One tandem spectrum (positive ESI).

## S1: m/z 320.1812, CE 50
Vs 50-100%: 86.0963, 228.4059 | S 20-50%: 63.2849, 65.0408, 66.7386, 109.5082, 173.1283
Composition C13H26N3O6+; not identified further. This scan alone may not settle the call. Some main peaks are unassigned, so the spectrum may be mixed. Retention time: 8.2 min.

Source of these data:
Organism or sample type: Escherichia coli
Acquired on: Thermo Orbitrap Exploris 240
Sample: dose: 4x MIC; material: culture supernatant; time: 0 h; strain: clinical isolate
Dataset: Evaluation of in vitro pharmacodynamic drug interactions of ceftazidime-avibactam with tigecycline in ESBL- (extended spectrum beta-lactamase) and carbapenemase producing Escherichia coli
